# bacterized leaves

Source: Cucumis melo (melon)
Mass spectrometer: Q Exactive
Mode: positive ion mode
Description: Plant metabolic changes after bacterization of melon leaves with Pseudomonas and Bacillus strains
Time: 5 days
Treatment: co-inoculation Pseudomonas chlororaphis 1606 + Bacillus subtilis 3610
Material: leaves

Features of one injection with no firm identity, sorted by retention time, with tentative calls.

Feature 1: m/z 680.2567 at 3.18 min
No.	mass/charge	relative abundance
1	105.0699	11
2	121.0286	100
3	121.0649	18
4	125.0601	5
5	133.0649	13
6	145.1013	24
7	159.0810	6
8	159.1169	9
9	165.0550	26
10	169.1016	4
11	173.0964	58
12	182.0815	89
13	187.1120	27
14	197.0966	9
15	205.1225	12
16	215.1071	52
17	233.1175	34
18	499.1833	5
Formula candidates: C32H42NO15+, score 0.76. Top candidate: [M+NH4]+ of C32H38O15. Under C32H42NO15+: fragments: 499.1833 C23H31O12+, 233.1175 C14H17O3+, 215.1071 C14H15O2+, 205.1225 C13H17O2+, 197.0966 C14H13O+, 187.1120 C13H15O+, 182.0815 C9H12NO3+, 173.0964 C12H13O+, 169.1016 C13H13+, 165.0550 C9H9O3+, 159.1169 C12H15+, 159.0810 C11H11O+, 145.1013 C11H13+, 133.0649 C9H9O+, 125.0601 C7H9O2+, 121.0649 C8H9O+, 121.0286 C7H5O2+, 105.0699 C8H9+. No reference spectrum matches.

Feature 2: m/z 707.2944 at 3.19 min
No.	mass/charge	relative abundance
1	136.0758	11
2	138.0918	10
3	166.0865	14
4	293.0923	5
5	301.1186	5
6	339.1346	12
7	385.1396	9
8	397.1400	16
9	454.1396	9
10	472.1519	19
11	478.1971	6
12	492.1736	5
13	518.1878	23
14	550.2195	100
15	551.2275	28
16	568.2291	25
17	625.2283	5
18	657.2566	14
Ion C36H43N4O11+, likely [M+H]+ of C36H42N4O11; structure open.
Peak formulas, by exact mass: m/z 136.0758 C8H10NO+; m/z 138.0918 C8H12NO+; m/z 166.0865 C9H12NO2+; m/z 293.0923 C17H13N2O3+; m/z 301.1186 C16H17N2O4+; m/z 339.1346 C19H19N2O4+; m/z 385.1396 C20H21N2O6+; m/z 397.1400 C21H21N2O6+; m/z 454.1396 C26H20N3O5+; m/z 472.1519 C26H22N3O6+; m/z 478.1971 C26H28N3O6+; m/z 550.2195 C29H32N3O8+; m/z 551.2275 C31H35O9+; m/z 568.2291 C29H34N3O9+; m/z 625.2283 C34H33N4O8+ (C2H10O3 lost); m/z 657.2566 C35H37N4O9+ (CH6O2 lost)

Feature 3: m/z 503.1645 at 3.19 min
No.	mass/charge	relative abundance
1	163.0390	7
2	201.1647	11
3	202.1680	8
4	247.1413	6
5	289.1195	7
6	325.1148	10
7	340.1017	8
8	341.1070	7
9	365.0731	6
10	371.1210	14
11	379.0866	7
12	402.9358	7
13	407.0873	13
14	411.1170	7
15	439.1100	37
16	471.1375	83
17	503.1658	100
Best ion formula, uncertain: C22H28N2NaO10+. This ion alone may not settle the call.
Peak formulas, by exact mass: m/z 163.0390 C9H7O3+; m/z 201.1647 C15H21+; m/z 247.1413 C12H20N2NaO2+; m/z 371.1210 C17H20N2NaO6+; m/z 411.1170 C19H20N2NaO7+ (C3H8O3 lost); m/z 471.1375 C21H24N2NaO9+ (CH4O lost); m/z 503.1658 C22H28N2NaO10+ precursor

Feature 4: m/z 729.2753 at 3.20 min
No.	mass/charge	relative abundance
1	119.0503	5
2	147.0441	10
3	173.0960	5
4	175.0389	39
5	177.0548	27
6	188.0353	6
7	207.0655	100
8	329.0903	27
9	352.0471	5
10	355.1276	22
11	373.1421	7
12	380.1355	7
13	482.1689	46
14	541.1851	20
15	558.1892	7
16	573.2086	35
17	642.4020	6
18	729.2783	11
Ion C36H42N4NaO11+, likely [M+Na]+ of C36H42N4O11; structure open. This ion alone may not settle the call.
Peak formulas, by exact mass: m/z 147.0441 C9H7O2+; m/z 173.0960 C12H13O+; m/z 175.0389 C10H7O3+; m/z 177.0548 C10H9O3+; m/z 188.0353 C10H6NO3+; m/z 207.0655 C11H11O4+; m/z 329.0903 C18H14N2NaO3+; m/z 355.1276 C17H20N2NaO5+; m/z 380.1355 C18H22NO8+; m/z 482.1689 C26H25N3NaO5+; m/z 729.2783 C36H42N4NaO11+ precursor

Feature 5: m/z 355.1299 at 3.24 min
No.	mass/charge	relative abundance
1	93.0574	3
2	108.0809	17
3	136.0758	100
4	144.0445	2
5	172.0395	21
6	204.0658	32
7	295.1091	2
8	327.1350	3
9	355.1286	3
Best ion formula, uncertain: C19H19N2O5+. This ion alone may not settle the call.
Peak formulas, by exact mass: m/z 108.0809 C7H10N+; m/z 136.0758 C8H10NO+; m/z 172.0395 C10H6NO2+; m/z 204.0658 C11H10NO3+; m/z 355.1286 C19H19N2O5+ precursor

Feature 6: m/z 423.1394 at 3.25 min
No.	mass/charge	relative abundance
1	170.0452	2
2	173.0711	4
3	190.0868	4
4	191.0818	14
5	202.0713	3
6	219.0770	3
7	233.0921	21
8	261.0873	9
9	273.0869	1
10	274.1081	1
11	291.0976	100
Precursor loses C5H8O4 to 291.0976. Formula candidates: C19H23N2O9+, score 0.24. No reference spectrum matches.

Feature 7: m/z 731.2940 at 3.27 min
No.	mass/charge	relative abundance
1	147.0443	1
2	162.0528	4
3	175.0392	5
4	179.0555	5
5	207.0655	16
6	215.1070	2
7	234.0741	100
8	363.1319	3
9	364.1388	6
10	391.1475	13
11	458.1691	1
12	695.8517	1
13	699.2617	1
Formula candidates: C38H43N4O11+, score 0.10. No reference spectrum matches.

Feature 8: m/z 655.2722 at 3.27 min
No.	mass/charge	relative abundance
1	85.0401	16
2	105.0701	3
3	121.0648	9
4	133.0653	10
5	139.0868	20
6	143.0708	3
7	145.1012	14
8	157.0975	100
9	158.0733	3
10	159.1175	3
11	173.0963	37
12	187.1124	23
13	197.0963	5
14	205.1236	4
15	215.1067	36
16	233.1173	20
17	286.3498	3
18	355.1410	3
Formula candidates: C30H43N2O14+, score 0.50. Top candidate: [M+NH4]+ of C30H39NO14. Under C30H43N2O14+: peaks explained: 233.1173 C14H17O3+, 215.1067 C14H15O2+, 197.0963 C14H13O+, 187.1124 C13H15O+, 173.0963 C12H13O+, 157.0975 C7H13N2O2+, 145.1012 C11H13+, 139.0868 C7H11N2O+, 133.0653 C9H9O+, 121.0648 C8H9O+, 85.0401 C3H5N2O+. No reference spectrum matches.

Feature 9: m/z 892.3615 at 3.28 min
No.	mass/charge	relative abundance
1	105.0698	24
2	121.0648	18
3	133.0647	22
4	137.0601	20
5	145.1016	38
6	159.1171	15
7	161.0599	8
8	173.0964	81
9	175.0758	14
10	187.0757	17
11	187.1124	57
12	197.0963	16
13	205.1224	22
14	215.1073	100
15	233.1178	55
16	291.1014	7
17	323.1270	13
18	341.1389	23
Best ion formula, uncertain: C43H58NO19+. This scan alone may not settle the call.
Peak formulas, by exact mass: m/z 105.0698 C8H9+; m/z 121.0648 C8H9O+; m/z 133.0647 C9H9O+; m/z 137.0601 C8H9O2+; m/z 145.1016 C11H13+; m/z 159.1171 C12H15+; m/z 161.0599 C10H9O2+; m/z 173.0964 C12H13O+; m/z 175.0758 C11H11O2+; m/z 187.0757 C12H11O2+; m/z 187.1124 C13H15O+; m/z 197.0963 C14H13O+; m/z 205.1224 C13H17O2+; m/z 215.1073 C14H15O2+; m/z 233.1178 C14H17O3+; m/z 291.1014 C19H15O3+; m/z 323.1270 C20H19O4+; m/z 341.1389 C20H21O5+

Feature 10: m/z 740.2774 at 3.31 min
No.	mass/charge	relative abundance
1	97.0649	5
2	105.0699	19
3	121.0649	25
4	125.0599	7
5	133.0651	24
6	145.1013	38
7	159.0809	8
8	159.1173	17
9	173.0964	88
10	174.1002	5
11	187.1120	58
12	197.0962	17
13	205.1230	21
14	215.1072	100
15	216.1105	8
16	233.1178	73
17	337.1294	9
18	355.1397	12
Formula candidates: C34H46NO17+, score 0.70. Top candidate: [M+NH4]+ of C34H42O17. Under C34H46NO17+: assigned ions: 355.1397 C17H23O8+, 337.1294 C17H21O7+, 233.1178 C14H17O3+, 215.1072 C14H15O2+, 205.1230 C13H17O2+, 197.0962 C14H13O+, 187.1120 C13H15O+, 173.0964 C12H13O+, 159.1173 C12H15+, 159.0809 C11H11O+, 145.1013 C11H13+, 133.0651 C9H9O+, 125.0599 C7H9O2+, 121.0649 C8H9O+, 105.0699 C8H9+, 97.0649 C6H9O+. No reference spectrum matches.

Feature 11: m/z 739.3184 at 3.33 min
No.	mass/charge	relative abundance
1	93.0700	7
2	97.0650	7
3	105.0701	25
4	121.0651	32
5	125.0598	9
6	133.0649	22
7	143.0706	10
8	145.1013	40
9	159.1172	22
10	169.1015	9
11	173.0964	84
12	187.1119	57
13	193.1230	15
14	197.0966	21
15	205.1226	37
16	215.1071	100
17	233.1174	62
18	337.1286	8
Best ion formula, uncertain: C36H51O16+. This ion alone may not settle the call.
Peak formulas, by exact mass: m/z 93.0700 C7H9+; m/z 97.0650 C6H9O+; m/z 105.0701 C8H9+; m/z 121.0651 C8H9O+; m/z 125.0598 C7H9O2+; m/z 133.0649 C9H9O+; m/z 143.0706 C7H11O3+; m/z 145.1013 C11H13+; m/z 159.1172 C12H15+; m/z 169.1015 C13H13+; m/z 173.0964 C12H13O+; m/z 187.1119 C13H15O+; m/z 193.1230 C12H17O2+; m/z 197.0966 C14H13O+; m/z 205.1226 C13H17O2+; m/z 215.1071 C14H15O2+; m/z 233.1174 C14H17O3+; m/z 337.1286 C17H21O7+

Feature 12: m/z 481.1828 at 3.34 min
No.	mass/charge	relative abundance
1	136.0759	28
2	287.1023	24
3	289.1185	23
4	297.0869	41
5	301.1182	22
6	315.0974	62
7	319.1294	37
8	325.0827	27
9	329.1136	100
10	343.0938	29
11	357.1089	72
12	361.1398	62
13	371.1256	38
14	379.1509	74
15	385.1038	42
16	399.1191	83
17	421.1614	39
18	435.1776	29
Best ion formula, uncertain: C22H29N2O10+.
Peak formulas, by exact mass: m/z 136.0759 C8H10NO+; m/z 287.1023 C15H15N2O4+; m/z 289.1185 C15H17N2O4+; m/z 301.1182 C16H17N2O4+; m/z 315.0974 C16H15N2O5+; m/z 319.1294 C16H19N2O5+; m/z 329.1136 C17H17N2O5+; m/z 361.1398 C18H21N2O6+; m/z 371.1256 C19H19N2O6+; m/z 379.1509 C18H23N2O7+; m/z 385.1038 C19H17N2O7+ (C3H12O3 lost); m/z 399.1191 C20H19N2O7+ (C2H10O3 lost); m/z 421.1614 C20H25N2O8+ (C2H4O2 lost); m/z 435.1776 C21H27N2O8+ (CH2O2 lost)

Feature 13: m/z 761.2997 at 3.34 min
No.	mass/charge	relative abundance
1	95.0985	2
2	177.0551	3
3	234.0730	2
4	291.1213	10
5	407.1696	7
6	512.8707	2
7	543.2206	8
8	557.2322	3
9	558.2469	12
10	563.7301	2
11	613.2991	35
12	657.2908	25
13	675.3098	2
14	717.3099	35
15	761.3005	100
Ion C36H50NaO16+, likely [M+Na]+ of C36H50O16; structure open.
Peak formulas, by exact mass: m/z 177.0551 C10H9O3+; m/z 291.1213 C14H20NaO5+; m/z 543.2206 C27H36NaO10+; m/z 558.2469 C30H38O10+•; m/z 717.3099 C35H50NaO14+ (CO2 lost); m/z 761.3005 C36H50NaO16+ precursor

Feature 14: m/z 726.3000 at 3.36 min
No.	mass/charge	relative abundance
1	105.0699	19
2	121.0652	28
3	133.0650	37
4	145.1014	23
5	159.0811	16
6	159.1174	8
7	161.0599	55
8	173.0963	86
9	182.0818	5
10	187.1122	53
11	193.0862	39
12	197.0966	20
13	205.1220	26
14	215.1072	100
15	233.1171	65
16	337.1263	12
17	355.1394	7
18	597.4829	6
By mass alone: 159.1174 C12H15+, 145.1014 C11H13+, 121.0652 C8H9O+, 105.0699 C8H9+. Formula candidates: C34H48NO16+, score 0.20. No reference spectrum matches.

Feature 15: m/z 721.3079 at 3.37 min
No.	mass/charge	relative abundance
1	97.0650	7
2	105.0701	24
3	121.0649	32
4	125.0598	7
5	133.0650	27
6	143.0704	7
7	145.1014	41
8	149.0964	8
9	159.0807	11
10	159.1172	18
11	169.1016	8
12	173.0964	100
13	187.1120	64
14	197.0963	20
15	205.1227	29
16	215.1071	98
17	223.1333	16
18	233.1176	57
Formula candidates: C36H49O15+, score 0.82. Top candidate: [M+H]+ of C36H48O15. Under C36H49O15+: main product ions: 233.1176 C14H17O3+, 223.1333 C13H19O3+, 215.1071 C14H15O2+, 205.1227 C13H17O2+, 197.0963 C14H13O+, 187.1120 C13H15O+, 173.0964 C12H13O+, 169.1016 C13H13+, 159.1172 C12H15+, 159.0807 C11H11O+, 149.0964 C10H13O+, 145.1014 C11H13+, 143.0704 C7H11O3+, 133.0650 C9H9O+, 125.0598 C7H9O2+, 121.0649 C8H9O+, 105.0701 C8H9+, 97.0650 C6H9O+. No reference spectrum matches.

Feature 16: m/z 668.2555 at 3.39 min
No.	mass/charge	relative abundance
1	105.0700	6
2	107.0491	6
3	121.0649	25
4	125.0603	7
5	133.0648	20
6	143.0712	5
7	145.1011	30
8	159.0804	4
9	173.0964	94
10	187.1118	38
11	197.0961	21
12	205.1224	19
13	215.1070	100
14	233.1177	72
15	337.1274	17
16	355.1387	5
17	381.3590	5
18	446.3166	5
Ion C31H42NO15+, likely [M+NH4]+ of C31H38O15; structure open.
Peak formulas, by exact mass: m/z 105.0700 C8H9+; m/z 107.0491 C7H7O+; m/z 121.0649 C8H9O+; m/z 125.0603 C7H9O2+; m/z 133.0648 C9H9O+; m/z 143.0712 C7H11O3+; m/z 145.1011 C11H13+; m/z 159.0804 C11H11O+; m/z 173.0964 C12H13O+; m/z 187.1118 C13H15O+; m/z 197.0961 C14H13O+; m/z 205.1224 C13H17O2+; m/z 215.1070 C14H15O2+; m/z 233.1177 C14H17O3+; m/z 337.1274 C17H21O7+; m/z 355.1387 C17H23O8+

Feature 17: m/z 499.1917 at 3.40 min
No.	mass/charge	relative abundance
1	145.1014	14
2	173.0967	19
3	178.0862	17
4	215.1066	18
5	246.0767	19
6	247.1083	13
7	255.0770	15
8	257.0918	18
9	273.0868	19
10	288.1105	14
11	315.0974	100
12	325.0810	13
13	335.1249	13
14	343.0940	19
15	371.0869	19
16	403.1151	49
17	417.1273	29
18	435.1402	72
Reads as calcium adduct ion (CaC14H36N4O11Na+).

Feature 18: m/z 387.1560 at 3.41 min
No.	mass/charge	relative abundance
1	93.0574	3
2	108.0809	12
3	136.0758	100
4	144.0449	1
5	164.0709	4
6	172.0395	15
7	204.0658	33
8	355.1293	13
Ion C20H23N2O6+, likely [M+H]+ of C20H22N2O6; structure open. This ion alone may not settle the call.
Peak formulas, by exact mass: m/z 108.0809 C7H10N+; m/z 136.0758 C8H10NO+; m/z 172.0395 C10H6NO2+; m/z 204.0658 C11H10NO3+; m/z 355.1293 C19H19N2O5+ (CH4O lost)

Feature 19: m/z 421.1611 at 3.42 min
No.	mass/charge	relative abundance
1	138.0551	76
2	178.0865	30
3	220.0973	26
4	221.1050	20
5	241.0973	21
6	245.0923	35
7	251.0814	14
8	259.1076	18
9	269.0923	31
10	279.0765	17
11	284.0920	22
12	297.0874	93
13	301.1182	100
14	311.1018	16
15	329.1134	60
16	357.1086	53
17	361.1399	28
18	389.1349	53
Likely metal adduct ion.

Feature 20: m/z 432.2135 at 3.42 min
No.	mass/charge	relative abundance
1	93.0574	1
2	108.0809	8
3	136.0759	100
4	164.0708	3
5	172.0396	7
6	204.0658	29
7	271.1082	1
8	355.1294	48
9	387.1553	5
Formula candidates: C22H30N3O6+, score 0.76. Top candidate: [M+H]+ of C22H29N3O6. Under C22H30N3O6+: assigned ions: 387.1553 C20H23N2O6+, 355.1294 C19H19N2O5+, 204.0658 C11H10NO3+, 172.0396 C10H6NO2+, 136.0759 C8H10NO+, 108.0809 C7H10N+. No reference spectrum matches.

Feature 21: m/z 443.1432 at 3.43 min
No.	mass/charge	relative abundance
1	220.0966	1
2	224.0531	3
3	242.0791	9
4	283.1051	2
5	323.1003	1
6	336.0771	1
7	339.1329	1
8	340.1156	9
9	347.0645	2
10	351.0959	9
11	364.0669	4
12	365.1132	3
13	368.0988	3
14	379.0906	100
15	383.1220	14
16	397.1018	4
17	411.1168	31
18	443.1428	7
Precursor loses CH4O to 411.1168, C2H4O2 to 383.1220. Formula candidates: C20H24N2NaO8+, score 0.60. Top candidate: [M+Na]+ of C20H24N2O8. Under C20H24N2NaO8+: main product ions: 411.1168 C19H20N2NaO7+, 383.1220 C18H20N2NaO6+, 351.0959 C17H16N2NaO5+, 340.1156 C17H19NNaO5+, 242.0791 C12H13NNaO3+. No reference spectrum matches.

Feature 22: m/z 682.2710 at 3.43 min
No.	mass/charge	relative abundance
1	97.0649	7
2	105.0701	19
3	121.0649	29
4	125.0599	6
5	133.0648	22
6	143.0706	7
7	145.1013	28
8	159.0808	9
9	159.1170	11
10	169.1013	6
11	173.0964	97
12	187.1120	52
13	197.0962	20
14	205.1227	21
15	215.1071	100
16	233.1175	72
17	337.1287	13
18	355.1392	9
Formula candidates: C32H44NO15+, score 0.71. Top candidate: [M+NH4]+ of C32H40O15. Under C32H44NO15+: fragment formulas: 355.1392 C17H23O8+, 337.1287 C17H21O7+, 233.1175 C14H17O3+, 215.1071 C14H15O2+, 205.1227 C13H17O2+, 197.0962 C14H13O+, 187.1120 C13H15O+, 173.0964 C12H13O+, 169.1013 C13H13+, 159.1170 C12H15+, 159.0808 C11H11O+, 145.1013 C11H13+, 143.0706 C7H11O3+, 133.0648 C9H9O+, 125.0599 C7H9O2+, 121.0649 C8H9O+, 105.0701 C8H9+, 97.0649 C6H9O+. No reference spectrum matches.

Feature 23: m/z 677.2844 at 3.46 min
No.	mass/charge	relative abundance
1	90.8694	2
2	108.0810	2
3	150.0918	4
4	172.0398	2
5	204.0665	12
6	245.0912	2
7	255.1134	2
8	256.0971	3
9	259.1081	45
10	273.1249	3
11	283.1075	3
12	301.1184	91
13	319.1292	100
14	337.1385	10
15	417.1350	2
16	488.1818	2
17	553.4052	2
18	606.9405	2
Best ion formula, uncertain: C35H41N4O10+. This scan alone may not settle the call.
Peak formulas, by exact mass: m/z 204.0665 C11H10NO3+; m/z 259.1081 C14H15N2O3+; m/z 301.1184 C16H17N2O4+; m/z 319.1292 C16H19N2O5+; m/z 337.1385 C16H21N2O6+

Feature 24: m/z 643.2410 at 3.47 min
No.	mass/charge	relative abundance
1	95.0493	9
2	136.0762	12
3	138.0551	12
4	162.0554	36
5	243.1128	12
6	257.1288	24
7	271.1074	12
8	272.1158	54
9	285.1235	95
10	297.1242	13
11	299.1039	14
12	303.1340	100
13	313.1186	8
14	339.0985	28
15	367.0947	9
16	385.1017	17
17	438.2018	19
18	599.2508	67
Precursor loses CO2 to 599.2508. By mass alone: 138.0551 C7H8NO2+, 136.0762 C8H10NO+, 95.0493 C6H7O+. Formula candidates: C34H35N4O9+, score 0.10. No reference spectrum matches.

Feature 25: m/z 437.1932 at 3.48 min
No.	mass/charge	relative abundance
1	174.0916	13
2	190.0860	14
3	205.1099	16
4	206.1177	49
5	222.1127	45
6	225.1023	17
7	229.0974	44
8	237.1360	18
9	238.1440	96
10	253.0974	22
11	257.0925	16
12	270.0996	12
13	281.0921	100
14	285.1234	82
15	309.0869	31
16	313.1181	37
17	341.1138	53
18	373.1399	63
Reads as calcium adduct ion (CaC15H33N4O8+).
